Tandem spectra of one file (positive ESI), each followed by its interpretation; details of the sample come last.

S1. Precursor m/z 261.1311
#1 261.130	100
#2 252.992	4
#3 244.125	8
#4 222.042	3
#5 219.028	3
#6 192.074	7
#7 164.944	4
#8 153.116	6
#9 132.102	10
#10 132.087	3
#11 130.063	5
Composition C10H22NaO6+; not identified further. This ion alone may not settle the call. It comes off at 96 s.

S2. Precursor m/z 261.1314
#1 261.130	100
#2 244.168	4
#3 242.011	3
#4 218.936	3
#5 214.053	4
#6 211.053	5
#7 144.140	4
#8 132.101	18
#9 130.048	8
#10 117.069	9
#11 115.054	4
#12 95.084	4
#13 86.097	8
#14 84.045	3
Low-mass fragments fit 117.069 C9H9+, 86.097 C5H12N+. Possible markers: 86.097 (leucine or isoleucine immonium). No confident formula. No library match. It comes off at 98 s.

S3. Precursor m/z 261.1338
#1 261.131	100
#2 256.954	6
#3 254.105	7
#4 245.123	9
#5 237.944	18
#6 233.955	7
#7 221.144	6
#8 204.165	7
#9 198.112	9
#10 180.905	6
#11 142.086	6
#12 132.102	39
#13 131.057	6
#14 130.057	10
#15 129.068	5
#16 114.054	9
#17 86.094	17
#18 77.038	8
Low-mass fragments fit 142.086 C7H12NO2+, 132.102 C6H14NO2+, 114.054 C5H8NO2+, 77.038 C6H5+. No confident formula. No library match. It comes off at 103 s.

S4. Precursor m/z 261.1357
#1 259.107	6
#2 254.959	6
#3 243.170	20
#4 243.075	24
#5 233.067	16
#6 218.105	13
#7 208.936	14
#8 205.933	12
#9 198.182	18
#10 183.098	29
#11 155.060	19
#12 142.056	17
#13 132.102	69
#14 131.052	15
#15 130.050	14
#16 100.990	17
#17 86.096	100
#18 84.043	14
Low-mass fragments fit 155.060 C10H7N2+, 132.102 C6H14NO2+, 86.096 C5H12N+. Possible markers: 86.096 (leucine or isoleucine immonium). No confident formula. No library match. It comes off at 105 s.

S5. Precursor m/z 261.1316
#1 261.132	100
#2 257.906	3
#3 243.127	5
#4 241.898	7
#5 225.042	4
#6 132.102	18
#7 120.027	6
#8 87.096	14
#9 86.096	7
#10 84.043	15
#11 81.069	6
Mass differences fit C6H12O6 to 81.069. Low-mass fragments fit 132.102 C6H14NO2+, 86.096 C5H12N+, 84.043 C4H6NO+, 81.069 C6H9+. Possible markers: 86.096 (leucine or isoleucine immonium), 84.043 (glutamate or glutamine fragment). No confident formula. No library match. It comes off at 108 s.

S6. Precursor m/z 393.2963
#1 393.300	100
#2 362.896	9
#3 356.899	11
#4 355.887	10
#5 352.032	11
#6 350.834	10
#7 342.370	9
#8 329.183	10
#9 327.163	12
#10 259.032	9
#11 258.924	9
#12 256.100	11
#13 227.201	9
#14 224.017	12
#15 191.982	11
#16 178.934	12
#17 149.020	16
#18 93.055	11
Low-mass fragments fit 93.055 C3H9O3+. No confident formula. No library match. It comes off at 110 s.

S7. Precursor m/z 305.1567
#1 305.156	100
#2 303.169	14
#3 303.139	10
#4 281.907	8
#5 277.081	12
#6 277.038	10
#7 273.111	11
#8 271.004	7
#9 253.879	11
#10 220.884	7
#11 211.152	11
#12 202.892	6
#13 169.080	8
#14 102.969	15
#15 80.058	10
Best ion formula, uncertain: C12H26NaO7+. This ion alone may not settle the call. It comes off at 118 s.

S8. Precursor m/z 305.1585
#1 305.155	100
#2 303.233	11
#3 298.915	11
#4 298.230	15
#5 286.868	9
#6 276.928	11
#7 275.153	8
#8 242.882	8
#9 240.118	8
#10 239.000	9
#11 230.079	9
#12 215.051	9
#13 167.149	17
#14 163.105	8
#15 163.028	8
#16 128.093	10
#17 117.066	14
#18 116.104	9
Best ion formula, uncertain: C12H26NaO7+. This ion alone may not settle the call. It comes off at 123 s.

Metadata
Sample origin: Homo sapiens
Mass spectrometer: maXis
Extract: 90% ethanol
Material: feces (swab extract)
Dataset: AMG 500 09202016
Accession: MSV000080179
